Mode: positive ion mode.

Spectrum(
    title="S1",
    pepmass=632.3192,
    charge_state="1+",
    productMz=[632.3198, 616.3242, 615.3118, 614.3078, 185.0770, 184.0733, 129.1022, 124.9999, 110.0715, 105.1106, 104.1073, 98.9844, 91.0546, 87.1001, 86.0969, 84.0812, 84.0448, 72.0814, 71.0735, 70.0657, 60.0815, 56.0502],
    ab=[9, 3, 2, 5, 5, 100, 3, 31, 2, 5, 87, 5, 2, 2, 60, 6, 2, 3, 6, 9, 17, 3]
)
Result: Ion formula probably C30H51NO11P+. Another ion of the same compound would help confirm this. RT = 2.4 min.
Peak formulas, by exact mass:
- 60.0815 C3H10N+
- 70.0657 C4H8N+
- 84.0812 C5H10N+
- 86.0969 C5H12N+
- 98.9844 H4O4P+
- 104.1073 C5H14NO+
- 124.9999 C2H6O4P+
- 184.0733 C5H15NO4P+
- 614.3078 C30H49NO10P+ (loss of H2O)
- 632.3198 C30H51NO11P+ (precursor)

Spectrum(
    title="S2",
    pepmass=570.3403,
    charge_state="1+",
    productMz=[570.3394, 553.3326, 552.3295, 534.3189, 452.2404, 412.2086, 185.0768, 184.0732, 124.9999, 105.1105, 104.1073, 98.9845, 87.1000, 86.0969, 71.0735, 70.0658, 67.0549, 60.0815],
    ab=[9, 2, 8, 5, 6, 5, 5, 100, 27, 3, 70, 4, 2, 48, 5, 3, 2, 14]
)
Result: Tentatively the lipid LPC 18:1;O3 (C26H52NO10P, [M+H]+). This scan alone may not settle the call. RT = 2.4 min.
Peak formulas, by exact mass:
- 60.0815 C3H10N+
- 86.0969 C5H12N+
- 104.1073 C5H14NO+
- 124.9999 C2H6O4P+
- 184.0732 C5H15NO4P+
- 412.2086 C17H35NO8P+
- 452.2404 C20H39NO8P+
- 534.3189 C26H49NO8P+ (loss of 2 H2O)
- 552.3295 C26H51NO9P+ (loss of H2O)
- 570.3394 C26H53NO10P+ (precursor)

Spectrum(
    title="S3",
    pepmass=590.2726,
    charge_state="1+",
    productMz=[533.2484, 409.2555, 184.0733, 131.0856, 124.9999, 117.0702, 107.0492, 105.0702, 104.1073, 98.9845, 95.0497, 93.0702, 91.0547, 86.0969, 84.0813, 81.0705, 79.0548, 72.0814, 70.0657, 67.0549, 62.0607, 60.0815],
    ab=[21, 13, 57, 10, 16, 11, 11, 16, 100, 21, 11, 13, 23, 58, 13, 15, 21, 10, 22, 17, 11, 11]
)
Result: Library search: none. Tentative formulas, best first: C32H41NNaO8+, score 0.18. By mass alone: 131.0856 C10H11+, 117.0702 C9H9+, 105.0702 C8H9+, 104.1073 C5H14NO+, 95.0497 C6H7O+, 93.0702 C7H9+, 91.0547 C7H7+, 86.0969 C5H12N+, 84.0813 C5H10N+, 81.0705 C6H9+, 79.0548 C6H7+, 72.0814 C4H10N+, 70.0657 C4H8N+, 67.0549 C5H7+, 62.0607 C2H8NO+, 60.0815 C3H10N+. Often a marker: 104.1073 (choline), 91.0547 (benzyl or tropylium), 70.0657 (proline immonium); isomers are possible. RT = 2.4 min

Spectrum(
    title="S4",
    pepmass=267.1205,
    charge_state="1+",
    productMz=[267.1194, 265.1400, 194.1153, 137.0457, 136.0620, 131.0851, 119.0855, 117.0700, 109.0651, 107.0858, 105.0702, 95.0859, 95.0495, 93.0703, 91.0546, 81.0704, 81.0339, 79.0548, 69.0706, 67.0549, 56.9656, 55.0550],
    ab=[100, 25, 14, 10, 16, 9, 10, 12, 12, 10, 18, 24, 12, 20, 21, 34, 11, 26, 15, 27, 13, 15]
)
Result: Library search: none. Formula: undetermined. By mass alone: 131.0851 C10H11+, 117.0700 C9H9+, 109.0651 C7H9O+, 107.0858 C8H11+, 105.0702 C8H9+, 95.0859 C7H11+, 95.0495 C6H7O+, 93.0703 C7H9+, 91.0546 C7H7+, 81.0704 C6H9+, 81.0339 C5H5O+, 79.0548 C6H7+, 69.0706 C5H9+, 67.0549 C5H7+, 55.0550 C4H7+. Often a marker: 91.0546 (benzyl or tropylium); isomers are possible. RT = 2.4 min

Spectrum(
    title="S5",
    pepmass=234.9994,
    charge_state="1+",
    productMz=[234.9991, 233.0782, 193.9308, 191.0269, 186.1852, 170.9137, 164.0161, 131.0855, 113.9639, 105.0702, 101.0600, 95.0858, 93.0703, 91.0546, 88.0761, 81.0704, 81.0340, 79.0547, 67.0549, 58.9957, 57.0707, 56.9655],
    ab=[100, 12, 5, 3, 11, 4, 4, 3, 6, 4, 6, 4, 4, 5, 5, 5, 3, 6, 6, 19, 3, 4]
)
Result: Ion C10H7N2OS2+, likely [M+H]+ of C10H6N2OS2; structure open. RT = 2.4 min

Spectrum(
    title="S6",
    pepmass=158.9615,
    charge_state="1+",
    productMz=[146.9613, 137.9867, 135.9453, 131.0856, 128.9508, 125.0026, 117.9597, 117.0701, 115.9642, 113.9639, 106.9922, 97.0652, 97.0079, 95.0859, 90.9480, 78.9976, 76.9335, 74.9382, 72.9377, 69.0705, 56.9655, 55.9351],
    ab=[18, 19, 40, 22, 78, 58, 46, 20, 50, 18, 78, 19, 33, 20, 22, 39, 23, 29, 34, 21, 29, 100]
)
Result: Likely inorganic or metal-containing ion. RT = 2.4 min

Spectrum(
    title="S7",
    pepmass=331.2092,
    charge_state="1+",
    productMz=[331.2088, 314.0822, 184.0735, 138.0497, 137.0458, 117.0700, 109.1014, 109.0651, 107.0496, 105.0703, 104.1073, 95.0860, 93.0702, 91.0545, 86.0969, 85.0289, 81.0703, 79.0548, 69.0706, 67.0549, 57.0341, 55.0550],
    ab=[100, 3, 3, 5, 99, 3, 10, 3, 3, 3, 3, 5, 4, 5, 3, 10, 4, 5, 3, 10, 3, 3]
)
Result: Tentatively PPG (5), CC(O)COC(C)COC(C)COC(C)COC(C)CO or a related isomer (C15H32O6, [M+Na]+). Another ion of the same compound would help confirm this. RT = 2.4 min.
Peak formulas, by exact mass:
- 67.0549 C5H7+
- 79.0548 C6H7+
- 81.0703 C6H9+
- 85.0289 C4H5O2+
- 91.0545 C7H7+
- 95.0860 C7H11+
- 109.1014 C8H13+
- 137.0458 C4H9O5+
- 331.2088 C15H32NaO6+ (precursor)

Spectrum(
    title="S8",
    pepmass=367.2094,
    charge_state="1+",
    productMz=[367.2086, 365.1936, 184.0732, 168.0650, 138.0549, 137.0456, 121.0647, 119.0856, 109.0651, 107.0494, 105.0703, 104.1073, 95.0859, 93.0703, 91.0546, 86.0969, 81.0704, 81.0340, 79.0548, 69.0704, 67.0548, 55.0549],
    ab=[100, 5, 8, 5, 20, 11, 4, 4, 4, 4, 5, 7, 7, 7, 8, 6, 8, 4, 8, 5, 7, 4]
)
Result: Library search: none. Formula: undetermined. By mass alone: 119.0856 C9H11+, 109.0651 C7H9O+, 107.0494 C7H7O+, 105.0703 C8H9+, 104.1073 C5H14NO+, 95.0859 C7H11+, 93.0703 C7H9+, 91.0546 C7H7+, 86.0969 C5H12N+, 81.0704 C6H9+, 81.0340 C5H5O+, 79.0548 C6H7+, 69.0704 C5H9+, 67.0548 C5H7+, 55.0549 C4H7+. Often a marker: 104.1073 (choline), 91.0546 (benzyl or tropylium); isomers are possible. RT = 2.4 min

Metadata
Mass spectrometer: Q Exactive
Study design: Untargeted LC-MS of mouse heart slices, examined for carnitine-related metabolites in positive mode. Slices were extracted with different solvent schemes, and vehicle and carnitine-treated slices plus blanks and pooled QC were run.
Run details: method: C8 column, positive mode, Q Exactive; run type: pooled QC
Title: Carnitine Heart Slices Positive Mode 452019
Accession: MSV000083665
